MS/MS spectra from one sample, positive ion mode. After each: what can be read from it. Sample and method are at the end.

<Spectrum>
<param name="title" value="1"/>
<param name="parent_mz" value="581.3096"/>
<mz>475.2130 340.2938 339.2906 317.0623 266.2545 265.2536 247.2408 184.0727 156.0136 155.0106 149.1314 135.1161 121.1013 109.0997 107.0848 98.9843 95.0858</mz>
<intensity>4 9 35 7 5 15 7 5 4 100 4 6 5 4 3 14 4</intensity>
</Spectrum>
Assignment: A weak lead: LPI 18:1, C27H51O12P, [M+H-H2O]+. tR 412 s.
Fragment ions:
  98.9843 H4O4P+
  121.1013 C9H13+
  135.1161 C10H15+
  155.0106 C3H8O5P+
  265.2536 C18H33O+
  317.0623 C9H18O10P+
  339.2906 C21H39O3+

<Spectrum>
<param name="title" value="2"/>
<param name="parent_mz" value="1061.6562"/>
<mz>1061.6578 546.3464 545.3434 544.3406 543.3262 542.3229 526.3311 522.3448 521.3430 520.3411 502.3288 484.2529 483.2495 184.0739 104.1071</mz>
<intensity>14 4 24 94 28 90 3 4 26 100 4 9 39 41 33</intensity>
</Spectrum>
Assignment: Best ion formula, uncertain: C52H100N2NaO14P2+. Some main peaks are unassigned, so the spectrum may be mixed. tR 409 s.

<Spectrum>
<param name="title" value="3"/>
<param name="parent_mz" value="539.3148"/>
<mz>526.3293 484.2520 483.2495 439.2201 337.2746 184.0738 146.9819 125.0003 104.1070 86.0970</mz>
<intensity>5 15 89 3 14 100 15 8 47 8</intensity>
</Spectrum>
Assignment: Low-mass fragments fit 104.1070 C5H14NO+, 86.0970 C5H12N+. tR 409 s.

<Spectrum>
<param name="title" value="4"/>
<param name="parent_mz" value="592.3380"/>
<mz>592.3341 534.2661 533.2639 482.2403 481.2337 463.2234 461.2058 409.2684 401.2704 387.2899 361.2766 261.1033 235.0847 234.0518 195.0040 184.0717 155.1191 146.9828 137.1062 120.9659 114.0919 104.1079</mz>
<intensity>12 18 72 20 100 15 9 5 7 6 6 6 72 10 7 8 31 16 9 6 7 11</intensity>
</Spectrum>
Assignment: A weak lead: LPC 22:5, C30H52NO7P, [M+Na]+. This scan alone may not settle the call. tR 419 s.
Fragment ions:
  104.1079 C5H14NO+
  114.0919 C6H12NO+
  146.9828 C2H5NaO4P+
  195.0040 C3H9NaO6P+
  235.0847 C12H13NO4+•
  387.2899 C25H39O3+
  401.2704 C25H37O4+
  461.2058 C23H35NaO6P+
  463.2234 C23H37NaO6P+
  482.2403 C23H40NaO7P+•
  533.2639 C27H43NaO7P+
  592.3341 C30H52NNaO7P+ precursor

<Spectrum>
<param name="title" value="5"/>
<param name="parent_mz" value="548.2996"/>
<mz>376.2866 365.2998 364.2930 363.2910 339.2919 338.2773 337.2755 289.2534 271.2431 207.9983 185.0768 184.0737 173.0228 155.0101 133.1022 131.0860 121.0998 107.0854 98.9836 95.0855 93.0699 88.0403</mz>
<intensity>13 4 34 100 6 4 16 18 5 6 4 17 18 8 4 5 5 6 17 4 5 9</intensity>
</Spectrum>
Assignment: A weak lead: LPS 20:3, C26H46NO9P, [M+H]+. tR 412 s.
Fragment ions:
  88.0403 C3H6NO2+
  93.0699 C7H9+
  95.0855 C7H11+
  98.9836 H4O4P+
  107.0854 C8H11+
  131.0860 C10H11+
  133.1022 C10H13+
  155.0101 C3H8O5P+
  271.2431 C20H31+
  289.2534 C20H33O+
  337.2755 C21H37O3+
  363.2910 C23H39O3+
  376.2866 C23H38NO3+

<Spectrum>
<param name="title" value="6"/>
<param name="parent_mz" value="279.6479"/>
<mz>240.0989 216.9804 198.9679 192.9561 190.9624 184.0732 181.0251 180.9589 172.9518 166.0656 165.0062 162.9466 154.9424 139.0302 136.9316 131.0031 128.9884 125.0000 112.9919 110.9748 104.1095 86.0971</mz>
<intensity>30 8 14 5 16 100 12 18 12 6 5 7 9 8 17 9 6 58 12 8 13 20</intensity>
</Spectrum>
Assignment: Likely inorganic or metal-containing ion. This scan alone may not settle the call. tR 403 s.

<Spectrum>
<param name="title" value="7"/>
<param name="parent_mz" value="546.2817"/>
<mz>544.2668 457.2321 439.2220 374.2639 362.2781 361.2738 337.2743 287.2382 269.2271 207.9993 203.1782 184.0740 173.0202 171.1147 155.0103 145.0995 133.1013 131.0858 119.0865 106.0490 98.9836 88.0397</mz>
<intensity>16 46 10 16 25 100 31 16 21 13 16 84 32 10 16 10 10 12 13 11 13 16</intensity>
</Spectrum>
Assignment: A weak lead: LPS 20:4, C26H44NO9P, [M+H]+. tR 399 s.
Fragment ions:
  88.0397 C3H6NO2+
  98.9836 H4O4P+
  106.0490 C3H8NO3+
  119.0865 C9H11+
  131.0858 C10H11+
  133.1013 C10H13+
  155.0103 C3H8O5P+
  173.0202 C3H10O6P+
  269.2271 C20H29+
  287.2382 C20H31O+
  337.2743 C21H37O3+
  361.2738 C23H37O3+

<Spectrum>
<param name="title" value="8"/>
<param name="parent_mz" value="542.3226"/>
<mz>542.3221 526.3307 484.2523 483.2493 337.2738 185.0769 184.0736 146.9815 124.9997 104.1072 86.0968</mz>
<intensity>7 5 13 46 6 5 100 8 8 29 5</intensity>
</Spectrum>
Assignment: Best ion formula, uncertain: C26H50NNaO7P+. Class: Glycerophospholipids. tR 409 s.
Fragment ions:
  86.0968 C5H12N+
  104.1072 C5H14NO+
  146.9815 C2H5NaO4P+
  337.2738 C21H37O3+
  483.2493 C23H41NaO7P+
  542.3221 C26H50NNaO7P+ precursor

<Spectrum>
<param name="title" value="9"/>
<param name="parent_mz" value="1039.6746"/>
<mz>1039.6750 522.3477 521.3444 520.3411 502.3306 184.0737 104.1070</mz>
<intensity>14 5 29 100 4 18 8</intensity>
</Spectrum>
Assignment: Best ion formula, uncertain: C52H101N2O14P2+. Some main peaks are unassigned, so the spectrum may be mixed. tR 409 s.

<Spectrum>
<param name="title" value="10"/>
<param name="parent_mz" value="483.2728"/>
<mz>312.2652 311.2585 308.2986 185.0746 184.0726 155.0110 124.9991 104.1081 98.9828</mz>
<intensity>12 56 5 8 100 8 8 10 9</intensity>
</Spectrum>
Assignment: Formula candidates: C27H40NaO6+, score 0.16. tR 396 s.

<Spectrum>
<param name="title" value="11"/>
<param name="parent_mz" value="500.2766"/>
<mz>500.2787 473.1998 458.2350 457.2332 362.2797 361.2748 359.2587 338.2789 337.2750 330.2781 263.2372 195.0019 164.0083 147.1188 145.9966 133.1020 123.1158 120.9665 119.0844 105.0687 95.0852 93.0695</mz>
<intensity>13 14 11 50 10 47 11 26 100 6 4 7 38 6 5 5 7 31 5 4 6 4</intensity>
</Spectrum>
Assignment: A weak lead: LPE 18:2, C23H44NO7P, [M+Na]+. tR 400 s.
Fragment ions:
  93.0695 C7H9+
  95.0852 C7H11+
  133.1020 C10H13+
  164.0083 C2H8NNaO4P+
  263.2372 C18H31O+
  337.2750 C21H37O3+
  457.2332 C21H39NaO7P+
  500.2787 C23H44NNaO7P+ precursor

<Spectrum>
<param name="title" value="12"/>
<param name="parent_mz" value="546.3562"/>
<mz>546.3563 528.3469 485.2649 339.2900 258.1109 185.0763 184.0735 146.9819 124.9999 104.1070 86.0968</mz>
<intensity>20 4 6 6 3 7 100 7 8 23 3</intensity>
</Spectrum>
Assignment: Likely the lipid LPC 20:3 (C28H52NO7P, [M+H]+). tR 423 s.
Fragment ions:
  104.1070 C5H14NO+
  124.9999 C2H6O4P+
  339.2900 C21H39O3+
  528.3469 C28H51NO6P+
  546.3563 C28H53NO7P+ precursor

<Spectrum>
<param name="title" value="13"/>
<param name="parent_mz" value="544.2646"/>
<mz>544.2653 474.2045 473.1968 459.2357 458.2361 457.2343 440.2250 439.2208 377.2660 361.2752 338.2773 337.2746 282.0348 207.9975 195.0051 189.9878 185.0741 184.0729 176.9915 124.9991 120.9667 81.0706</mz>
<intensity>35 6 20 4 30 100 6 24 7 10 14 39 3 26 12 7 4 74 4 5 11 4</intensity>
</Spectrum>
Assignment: A weak lead: LPS 18:2, C24H44NO9P, [M+Na]+. tR 398 s.
Fragment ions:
  189.9878 C3H6NNaO5P+
  207.9975 C3H8NNaO6P+
  337.2746 C21H37O3+
  361.2752 C23H37O3+
  377.2660 C21H38NaO4+
  544.2653 C24H44NNaO9P+ precursor

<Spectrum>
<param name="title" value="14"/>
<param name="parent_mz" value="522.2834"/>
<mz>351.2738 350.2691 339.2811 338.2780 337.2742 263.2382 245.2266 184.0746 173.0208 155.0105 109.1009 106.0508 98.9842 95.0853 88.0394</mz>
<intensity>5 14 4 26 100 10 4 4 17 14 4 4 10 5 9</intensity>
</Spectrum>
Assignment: Likely the lipid LPS 18:2 (C24H44NO9P, [M+H]+). tR 399 s.
Fragment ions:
  88.0394 C3H6NO2+
  95.0853 C7H11+
  98.9842 H4O4P+
  106.0508 C3H8NO3+
  109.1009 C8H13+
  155.0105 C3H8O5P+
  173.0208 C3H10O6P+
  263.2382 C18H31O+
  337.2742 C21H37O3+
  350.2691 C21H36NO3+

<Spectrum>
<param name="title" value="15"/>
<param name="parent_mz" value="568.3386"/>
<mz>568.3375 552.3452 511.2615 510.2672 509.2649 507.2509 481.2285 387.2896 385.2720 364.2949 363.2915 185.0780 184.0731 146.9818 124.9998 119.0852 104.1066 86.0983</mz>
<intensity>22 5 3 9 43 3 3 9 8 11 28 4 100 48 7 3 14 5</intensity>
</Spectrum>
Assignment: Best ion formula, uncertain: C28H52NNaO7P+. Class: Glycerophospholipids. tR 417 s.
Fragment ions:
  104.1066 C5H14NO+
  146.9818 C2H5NaO4P+
  363.2915 C23H39O3+
  387.2896 C25H39O3+
  509.2649 C25H43NaO7P+
  568.3375 C28H52NNaO7P+ precursor

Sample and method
Source given for the study: food metagenome
Instrument: maXis
Preparation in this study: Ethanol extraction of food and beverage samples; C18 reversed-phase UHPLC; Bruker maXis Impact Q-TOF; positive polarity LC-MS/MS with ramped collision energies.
Material: food and beverage
Extract: ethanol
Method: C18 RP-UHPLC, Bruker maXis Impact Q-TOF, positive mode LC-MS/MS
Title: Global Foodomics dataset 3500
